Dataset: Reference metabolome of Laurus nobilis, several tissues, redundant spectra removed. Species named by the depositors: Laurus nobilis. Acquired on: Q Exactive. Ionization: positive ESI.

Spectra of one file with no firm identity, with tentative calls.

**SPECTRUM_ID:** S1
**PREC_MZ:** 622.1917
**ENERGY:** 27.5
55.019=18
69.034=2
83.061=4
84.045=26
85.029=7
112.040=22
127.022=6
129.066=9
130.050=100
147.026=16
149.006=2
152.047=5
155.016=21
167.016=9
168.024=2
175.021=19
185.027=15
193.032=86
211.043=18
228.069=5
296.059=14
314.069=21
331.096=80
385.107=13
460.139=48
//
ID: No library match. No formula scored well. Precursor loses C6H10O5 to 460.139. By mass alone: 130.050 C5H8NO3+, 129.066 C5H9N2O2+, 112.040 C5H6NO2+, 85.029 C4H5O2+.

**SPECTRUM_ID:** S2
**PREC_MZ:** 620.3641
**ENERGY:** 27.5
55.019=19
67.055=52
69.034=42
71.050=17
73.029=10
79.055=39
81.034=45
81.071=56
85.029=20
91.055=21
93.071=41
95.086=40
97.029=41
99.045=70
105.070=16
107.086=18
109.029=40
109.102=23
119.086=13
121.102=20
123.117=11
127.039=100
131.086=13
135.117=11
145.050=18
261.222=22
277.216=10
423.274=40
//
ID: [M+NH4]+ of C30H50O12; a weak lead is CCC=CCC=CCC=CCCCCCCCC(=O)OCC1OC(CO)(OC2OC(CO)C(O)C(O)C2O)C(O)C1O or something close to it. (p = 0.51).
Possible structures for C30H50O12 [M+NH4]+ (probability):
- CCC=CCC=CCC=CCCCCCCCC(=O)OCC1OC(CO)(OC2OC(CO)C(O)C(O)C2O)C(O)C1O (0.08)
- CCC=CCC=CCC=CCCCCCCCC(=O)OCC1OC(OC2(CO)OC(CO)C(O)C2O)C(O)C(O)C1O (0.07)
- CCC=CCC=CCC=CCCCCCCCC(=O)OCC1(OC2OC(CO)C(O)C(O)C2O)OC(CO)C(O)C1O (0.07)
- not listed (0.78)
Assigned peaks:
- 55.019 C3H3O+
- 67.055 C5H7+
- 69.034 C4H5O+
- 71.050 C4H7O+
- 73.029 C3H5O2+
- 79.055 C6H7+
- 81.034 C5H5O+
- 81.071 C6H9+
- 85.029 C4H5O2+
- 91.055 C7H7+
- 93.071 C7H9+
- 95.086 C7H11+
- 97.029 C5H5O2+
- 99.045 C5H7O2+
- 105.070 C8H9+
- 107.086 C8H11+
- 109.029 C6H5O2+
- 109.102 C8H13+
- 119.086 C9H11+
- 121.102 C9H13+
- 123.117 C9H15+
- 127.039 C6H7O3+
- 131.086 C10H11+
- 135.117 C10H15+
- 145.050 C6H9O4+
- 261.222 C18H29O+
- 277.216 C18H29O2+
- 423.274 C24H39O6+

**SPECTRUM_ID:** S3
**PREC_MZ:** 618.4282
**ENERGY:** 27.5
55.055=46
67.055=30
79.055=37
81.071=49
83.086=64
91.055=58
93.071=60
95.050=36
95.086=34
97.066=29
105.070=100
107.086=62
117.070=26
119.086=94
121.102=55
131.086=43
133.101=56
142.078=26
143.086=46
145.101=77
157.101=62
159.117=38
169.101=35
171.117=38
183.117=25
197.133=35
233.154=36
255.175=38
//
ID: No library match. Ranked ion formulas (unconfirmed): C36H61NO5P+, score 0.08. By mass alone: 171.117 C13H15+, 169.101 C13H13+, 159.117 C12H15+, 157.101 C12H13+, 145.101 C11H13+, 143.086 C11H11+, 133.101 C10H13+, 131.086 C10H11+, 121.102 C9H13+, 119.086 C9H11+, 117.070 C9H9+, 107.086 C8H11+, 105.070 C8H9+, 95.086 C7H11+, 95.050 C6H7O+, 93.071 C7H9+, 91.055 C7H7+.

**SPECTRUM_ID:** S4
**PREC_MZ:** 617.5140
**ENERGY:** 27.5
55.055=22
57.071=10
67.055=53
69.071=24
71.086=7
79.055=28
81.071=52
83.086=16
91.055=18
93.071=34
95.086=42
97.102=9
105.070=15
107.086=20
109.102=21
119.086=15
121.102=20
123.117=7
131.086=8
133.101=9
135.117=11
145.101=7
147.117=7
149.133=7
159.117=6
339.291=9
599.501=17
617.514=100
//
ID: Best ion formula, uncertain: C39H69O5+.
Assigned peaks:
- 55.055 C4H7+
- 57.071 C4H9+
- 67.055 C5H7+
- 69.071 C5H9+
- 71.086 C5H11+
- 79.055 C6H7+
- 81.071 C6H9+
- 83.086 C6H11+
- 91.055 C7H7+
- 93.071 C7H9+
- 95.086 C7H11+
- 97.102 C7H13+
- 105.070 C8H9+
- 107.086 C8H11+
- 109.102 C8H13+
- 119.086 C9H11+
- 121.102 C9H13+
- 123.117 C9H15+
- 131.086 C10H11+
- 133.101 C10H13+
- 135.117 C10H15+
- 145.101 C11H13+
- 147.117 C11H15+
- 149.133 C11H17+
- 159.117 C12H15+
- 339.291 C21H39O3+
- 617.514 precursor

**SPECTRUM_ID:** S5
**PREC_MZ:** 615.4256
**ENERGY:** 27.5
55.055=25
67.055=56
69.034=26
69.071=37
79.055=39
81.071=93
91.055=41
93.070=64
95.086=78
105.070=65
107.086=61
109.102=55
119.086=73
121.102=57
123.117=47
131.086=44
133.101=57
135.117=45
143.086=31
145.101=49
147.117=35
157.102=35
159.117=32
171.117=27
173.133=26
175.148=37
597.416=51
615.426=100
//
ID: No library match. No formula scored well. Precursor loses H2O to 597.416. By mass alone: 173.133 C13H17+, 171.117 C13H15+, 159.117 C12H15+, 157.102 C12H13+, 147.117 C11H15+, 145.101 C11H13+, 143.086 C11H11+, 135.117 C10H15+, 133.101 C10H13+, 131.086 C10H11+, 123.117 C9H15+, 121.102 C9H13+, 119.086 C9H11+, 109.102 C8H13+, 107.086 C8H11+, 105.070 C8H9+, 95.086 C7H11+, 93.070 C7H9+, 91.055 C7H7+.

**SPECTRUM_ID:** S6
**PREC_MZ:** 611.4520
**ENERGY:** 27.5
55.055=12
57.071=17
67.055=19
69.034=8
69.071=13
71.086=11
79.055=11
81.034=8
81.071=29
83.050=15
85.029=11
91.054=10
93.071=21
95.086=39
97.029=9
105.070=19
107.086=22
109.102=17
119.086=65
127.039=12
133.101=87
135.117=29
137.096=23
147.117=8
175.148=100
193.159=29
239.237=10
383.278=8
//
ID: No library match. Ranked ion formulas (unconfirmed): C35H63O8+, score 0.79. If right, neutral C35H62O8, [M+H]+. Assuming C35H63O8+: assigned ions: 239.237 C16H31O+, 193.159 C13H21O+, 175.148 C13H19+, 147.117 C11H15+, 137.096 C9H13O+, 135.117 C10H15+, 133.101 C10H13+, 127.039 C6H7O3+, 119.086 C9H11+, 109.102 C8H13+, 107.086 C8H11+, 105.070 C8H9+, 97.029 C5H5O2+, 95.086 C7H11+, 93.071 C7H9+, 91.054 C7H7+, 85.029 C4H5O2+, 83.050 C5H7O+, 81.071 C6H9+, 81.034 C5H5O+, 79.055 C6H7+, 71.086 C5H11+, 69.071 C5H9+, 69.034 C4H5O+, 67.055 C5H7+, 57.071 C4H9+, 55.055 C4H7+.

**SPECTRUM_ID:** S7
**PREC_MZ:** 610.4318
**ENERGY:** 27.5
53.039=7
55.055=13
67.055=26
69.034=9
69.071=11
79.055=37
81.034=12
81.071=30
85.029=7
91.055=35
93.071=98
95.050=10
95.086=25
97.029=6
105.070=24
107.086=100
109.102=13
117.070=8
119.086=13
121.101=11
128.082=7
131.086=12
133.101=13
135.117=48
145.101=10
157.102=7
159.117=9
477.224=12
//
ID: C34H60NO8+; most likely C34H56O8 as [M+NH4]+. No structure assigned. (p = 0.87).
Assigned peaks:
- 53.039 C4H5+
- 55.055 C4H7+
- 67.055 C5H7+
- 69.034 C4H5O+
- 69.071 C5H9+
- 79.055 C6H7+
- 81.034 C5H5O+
- 81.071 C6H9+
- 85.029 C4H5O2+
- 91.055 C7H7+
- 93.071 C7H9+
- 95.050 C6H7O+
- 95.086 C7H11+
- 97.029 C5H5O2+
- 105.070 C8H9+
- 107.086 C8H11+
- 109.102 C8H13+
- 117.070 C9H9+
- 119.086 C9H11+
- 121.101 C9H13+
- 131.086 C10H11+
- 133.101 C10H13+
- 135.117 C10H15+
- 145.101 C11H13+
- 157.102 C12H13+
- 159.117 C12H15+

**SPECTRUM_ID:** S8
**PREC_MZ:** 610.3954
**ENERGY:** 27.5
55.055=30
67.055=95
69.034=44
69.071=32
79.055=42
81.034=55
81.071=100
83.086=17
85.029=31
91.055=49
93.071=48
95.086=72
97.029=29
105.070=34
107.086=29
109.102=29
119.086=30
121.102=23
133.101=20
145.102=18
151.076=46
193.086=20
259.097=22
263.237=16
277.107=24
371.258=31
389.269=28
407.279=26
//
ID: Best ion formula, uncertain: C33H56NO9+. (p = 0.85).
Assigned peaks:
- 55.055 C4H7+
- 67.055 C5H7+
- 69.034 C4H5O+
- 69.071 C5H9+
- 79.055 C6H7+
- 81.034 C5H5O+
- 81.071 C6H9+
- 83.086 C6H11+
- 85.029 C4H5O2+
- 91.055 C7H7+
- 93.071 C7H9+
- 95.086 C7H11+
- 97.029 C5H5O2+
- 105.070 C8H9+
- 107.086 C8H11+
- 109.102 C8H13+
- 119.086 C9H11+
- 121.102 C9H13+
- 133.101 C10H13+
- 145.102 C11H13+
- 151.076 C9H11O2+
- 193.086 C11H13O3+
- 259.097 C15H15O4+
- 263.237 C18H31O+
- 277.107 C15H17O5+
- 371.258 C24H35O3+
- 389.269 C24H37O4+
